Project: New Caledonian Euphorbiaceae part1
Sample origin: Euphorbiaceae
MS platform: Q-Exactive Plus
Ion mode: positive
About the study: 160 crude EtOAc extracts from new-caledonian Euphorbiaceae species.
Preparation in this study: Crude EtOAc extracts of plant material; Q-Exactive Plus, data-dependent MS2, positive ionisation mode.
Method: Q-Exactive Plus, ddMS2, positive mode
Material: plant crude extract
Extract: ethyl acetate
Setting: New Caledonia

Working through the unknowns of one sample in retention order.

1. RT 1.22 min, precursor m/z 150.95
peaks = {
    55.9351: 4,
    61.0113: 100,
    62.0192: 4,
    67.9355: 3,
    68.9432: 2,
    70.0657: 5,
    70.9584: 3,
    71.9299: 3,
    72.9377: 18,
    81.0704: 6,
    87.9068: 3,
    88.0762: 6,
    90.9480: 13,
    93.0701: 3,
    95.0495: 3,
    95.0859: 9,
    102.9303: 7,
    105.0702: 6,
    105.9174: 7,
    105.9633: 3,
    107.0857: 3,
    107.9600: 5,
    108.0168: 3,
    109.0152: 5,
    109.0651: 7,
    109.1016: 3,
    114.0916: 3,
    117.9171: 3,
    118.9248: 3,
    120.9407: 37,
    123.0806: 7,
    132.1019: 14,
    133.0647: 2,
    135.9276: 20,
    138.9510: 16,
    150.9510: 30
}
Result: Likely inorganic or metal-containing ion.

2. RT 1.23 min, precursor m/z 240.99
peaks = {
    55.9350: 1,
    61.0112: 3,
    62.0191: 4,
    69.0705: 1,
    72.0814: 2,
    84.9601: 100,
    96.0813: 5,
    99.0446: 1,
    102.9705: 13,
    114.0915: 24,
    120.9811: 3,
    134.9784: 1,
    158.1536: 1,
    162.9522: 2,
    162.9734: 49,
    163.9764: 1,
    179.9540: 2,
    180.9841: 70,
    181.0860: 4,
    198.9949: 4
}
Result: Likely inorganic or metal-containing ion. This scan alone may not settle the call.

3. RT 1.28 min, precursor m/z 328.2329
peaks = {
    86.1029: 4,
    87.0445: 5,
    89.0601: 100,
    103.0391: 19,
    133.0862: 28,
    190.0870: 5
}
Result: Fragments with one fitting formula: 103.0391 C4H7O3+, 89.0601 C4H9O2+. Often a marker: 89.0601 (polyethylene glycol unit); isomers are possible. No confident formula. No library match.

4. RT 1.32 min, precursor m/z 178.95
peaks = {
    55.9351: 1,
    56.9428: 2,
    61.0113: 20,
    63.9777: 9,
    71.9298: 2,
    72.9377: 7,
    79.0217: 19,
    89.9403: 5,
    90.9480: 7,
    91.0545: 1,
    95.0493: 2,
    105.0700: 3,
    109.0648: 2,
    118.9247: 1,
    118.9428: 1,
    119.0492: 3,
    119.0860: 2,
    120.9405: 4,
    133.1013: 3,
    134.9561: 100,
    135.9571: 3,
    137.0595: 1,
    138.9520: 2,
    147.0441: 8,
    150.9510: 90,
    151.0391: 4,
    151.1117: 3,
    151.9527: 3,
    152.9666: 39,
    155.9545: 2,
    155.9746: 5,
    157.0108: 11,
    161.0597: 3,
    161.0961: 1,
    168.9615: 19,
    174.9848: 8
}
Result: Likely inorganic or metal-containing ion.

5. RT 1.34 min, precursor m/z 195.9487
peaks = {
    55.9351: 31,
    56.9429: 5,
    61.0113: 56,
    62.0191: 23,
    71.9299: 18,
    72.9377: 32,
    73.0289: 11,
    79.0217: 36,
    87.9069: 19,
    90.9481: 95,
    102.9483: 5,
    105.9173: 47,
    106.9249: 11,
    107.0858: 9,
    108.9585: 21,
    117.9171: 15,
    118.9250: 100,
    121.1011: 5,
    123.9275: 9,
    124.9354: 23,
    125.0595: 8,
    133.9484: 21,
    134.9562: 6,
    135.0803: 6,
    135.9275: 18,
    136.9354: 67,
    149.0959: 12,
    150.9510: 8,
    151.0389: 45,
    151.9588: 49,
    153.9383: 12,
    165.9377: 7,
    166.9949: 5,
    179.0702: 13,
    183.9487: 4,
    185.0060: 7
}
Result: Likely inorganic or metal-containing ion.

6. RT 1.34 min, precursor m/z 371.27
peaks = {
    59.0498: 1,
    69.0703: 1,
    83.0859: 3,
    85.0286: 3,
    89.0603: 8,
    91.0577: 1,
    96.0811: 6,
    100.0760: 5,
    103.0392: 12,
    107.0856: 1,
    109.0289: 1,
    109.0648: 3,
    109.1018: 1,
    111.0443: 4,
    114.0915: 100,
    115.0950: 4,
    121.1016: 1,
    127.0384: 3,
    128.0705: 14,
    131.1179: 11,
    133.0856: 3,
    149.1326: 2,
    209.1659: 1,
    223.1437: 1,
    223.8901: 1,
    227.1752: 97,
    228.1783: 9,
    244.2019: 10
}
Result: Fragments with one fitting formula: 131.1179 C6H15N2O+, 128.0705 C6H10NO2+, 114.0915 C6H12NO+, 103.0392 C4H7O3+, 100.0760 C5H10NO+, 96.0811 C6H10N+, 89.0603 C4H9O2+. No confident formula. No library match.

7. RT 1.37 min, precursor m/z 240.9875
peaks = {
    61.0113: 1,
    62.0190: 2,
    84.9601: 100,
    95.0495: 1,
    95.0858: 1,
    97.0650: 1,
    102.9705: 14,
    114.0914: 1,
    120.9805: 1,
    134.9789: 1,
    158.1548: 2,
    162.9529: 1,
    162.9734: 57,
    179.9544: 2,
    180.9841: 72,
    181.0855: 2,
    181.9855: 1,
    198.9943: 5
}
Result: Likely inorganic or metal-containing ion.

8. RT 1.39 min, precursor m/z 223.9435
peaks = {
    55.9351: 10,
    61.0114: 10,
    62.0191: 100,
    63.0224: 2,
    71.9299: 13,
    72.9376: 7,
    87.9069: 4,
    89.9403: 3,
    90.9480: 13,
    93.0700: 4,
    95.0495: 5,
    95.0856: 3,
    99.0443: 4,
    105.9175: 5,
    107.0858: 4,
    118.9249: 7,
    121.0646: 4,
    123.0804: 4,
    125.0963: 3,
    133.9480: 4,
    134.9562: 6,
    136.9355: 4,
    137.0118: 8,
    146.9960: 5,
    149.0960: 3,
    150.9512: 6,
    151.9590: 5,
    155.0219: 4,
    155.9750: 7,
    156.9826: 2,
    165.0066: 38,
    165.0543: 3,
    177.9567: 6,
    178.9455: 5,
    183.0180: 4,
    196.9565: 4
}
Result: Likely inorganic or metal-containing ion.

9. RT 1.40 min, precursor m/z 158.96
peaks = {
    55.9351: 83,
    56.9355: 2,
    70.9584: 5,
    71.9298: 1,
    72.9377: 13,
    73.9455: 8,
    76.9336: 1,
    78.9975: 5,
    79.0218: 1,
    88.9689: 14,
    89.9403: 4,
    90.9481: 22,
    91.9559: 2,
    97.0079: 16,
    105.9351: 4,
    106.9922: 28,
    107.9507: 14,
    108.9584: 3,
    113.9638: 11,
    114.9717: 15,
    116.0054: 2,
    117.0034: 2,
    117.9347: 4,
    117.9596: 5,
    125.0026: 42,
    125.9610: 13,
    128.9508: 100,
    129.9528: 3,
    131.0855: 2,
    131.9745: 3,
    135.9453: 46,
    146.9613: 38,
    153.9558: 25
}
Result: Likely inorganic or metal-containing ion.

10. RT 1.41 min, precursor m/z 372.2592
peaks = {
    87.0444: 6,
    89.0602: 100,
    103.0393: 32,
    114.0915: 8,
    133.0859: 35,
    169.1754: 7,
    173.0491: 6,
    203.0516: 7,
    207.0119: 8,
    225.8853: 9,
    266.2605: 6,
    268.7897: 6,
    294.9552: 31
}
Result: Fragments with one fitting formula: 114.0915 C6H12NO+, 103.0393 C4H7O3+, 89.0602 C4H9O2+, 87.0444 C4H7O2+. Often a marker: 89.0602 (polyethylene glycol unit); isomers are possible. No confident formula. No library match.

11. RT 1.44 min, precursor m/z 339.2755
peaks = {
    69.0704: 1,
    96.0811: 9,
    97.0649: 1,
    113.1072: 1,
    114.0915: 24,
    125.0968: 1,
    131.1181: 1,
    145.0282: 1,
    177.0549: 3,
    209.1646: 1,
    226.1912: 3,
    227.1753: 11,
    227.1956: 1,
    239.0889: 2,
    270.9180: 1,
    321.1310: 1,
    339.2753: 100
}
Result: Fragments with one fitting formula: 131.1181 C6H15N2O+, 114.0915 C6H12NO+, 96.0811 C6H10N+. No confident formula. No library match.

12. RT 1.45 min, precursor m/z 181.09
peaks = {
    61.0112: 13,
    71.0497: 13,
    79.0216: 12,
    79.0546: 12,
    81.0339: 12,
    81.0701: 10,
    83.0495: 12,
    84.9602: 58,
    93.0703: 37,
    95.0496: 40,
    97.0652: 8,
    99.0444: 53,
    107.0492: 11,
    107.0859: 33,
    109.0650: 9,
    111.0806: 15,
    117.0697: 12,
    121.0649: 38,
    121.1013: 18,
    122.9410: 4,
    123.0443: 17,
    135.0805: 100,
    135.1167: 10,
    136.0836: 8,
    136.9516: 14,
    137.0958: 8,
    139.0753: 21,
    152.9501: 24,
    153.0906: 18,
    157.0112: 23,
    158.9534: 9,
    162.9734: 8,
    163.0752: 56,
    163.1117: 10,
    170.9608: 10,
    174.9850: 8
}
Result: No confident formula. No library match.

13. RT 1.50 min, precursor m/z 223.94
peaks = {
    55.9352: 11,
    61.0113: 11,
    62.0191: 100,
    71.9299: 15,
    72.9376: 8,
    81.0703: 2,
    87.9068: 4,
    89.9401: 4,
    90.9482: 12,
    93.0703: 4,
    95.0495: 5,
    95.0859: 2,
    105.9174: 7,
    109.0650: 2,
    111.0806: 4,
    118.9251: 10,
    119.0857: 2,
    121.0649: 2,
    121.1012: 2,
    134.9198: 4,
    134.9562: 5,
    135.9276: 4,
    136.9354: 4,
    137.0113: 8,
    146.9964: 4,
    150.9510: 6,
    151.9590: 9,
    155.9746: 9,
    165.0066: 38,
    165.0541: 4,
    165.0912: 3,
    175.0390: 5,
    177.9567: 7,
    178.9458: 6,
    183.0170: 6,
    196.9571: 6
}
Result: Likely inorganic or metal-containing ion. This scan alone may not settle the call.

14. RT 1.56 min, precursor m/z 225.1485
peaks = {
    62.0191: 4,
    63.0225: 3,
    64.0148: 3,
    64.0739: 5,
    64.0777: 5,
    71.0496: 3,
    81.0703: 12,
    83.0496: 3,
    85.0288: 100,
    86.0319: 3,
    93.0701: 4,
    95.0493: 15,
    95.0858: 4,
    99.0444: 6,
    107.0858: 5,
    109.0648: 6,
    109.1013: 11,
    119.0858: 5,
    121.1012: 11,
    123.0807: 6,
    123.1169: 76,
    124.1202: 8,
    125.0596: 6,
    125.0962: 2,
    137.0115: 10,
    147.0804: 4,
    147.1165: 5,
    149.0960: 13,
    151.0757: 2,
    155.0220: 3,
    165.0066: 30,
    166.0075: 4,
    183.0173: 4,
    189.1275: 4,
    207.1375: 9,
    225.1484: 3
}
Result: Fragments with one fitting formula: 149.0960 C10H13O+, 125.0596 C7H9O2+, 123.1169 C9H15+, 123.0807 C8H11O+, 109.1013 C8H13+, 109.0648 C7H9O+, 99.0444 C5H7O2+, 95.0493 C6H7O+, 85.0288 C4H5O2+, 81.0703 C6H9+. No confident formula. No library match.

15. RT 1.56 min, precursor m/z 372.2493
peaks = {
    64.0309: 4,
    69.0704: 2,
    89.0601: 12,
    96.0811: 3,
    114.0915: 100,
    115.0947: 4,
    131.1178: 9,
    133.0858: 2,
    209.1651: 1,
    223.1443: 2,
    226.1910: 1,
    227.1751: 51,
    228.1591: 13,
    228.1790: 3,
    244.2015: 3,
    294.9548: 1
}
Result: Fragments with one fitting formula: 131.1178 C6H15N2O+, 114.0915 C6H12NO+, 89.0601 C4H9O2+. No confident formula. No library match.

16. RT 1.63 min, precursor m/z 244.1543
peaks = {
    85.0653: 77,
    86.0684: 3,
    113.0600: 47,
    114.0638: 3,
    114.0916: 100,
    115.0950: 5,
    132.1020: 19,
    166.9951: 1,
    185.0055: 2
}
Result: Fragments with one fitting formula: 132.1020 C6H14NO2+, 114.0916 C6H12NO+, 113.0600 C6H9O2+, 85.0653 C5H9O+. No confident formula. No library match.
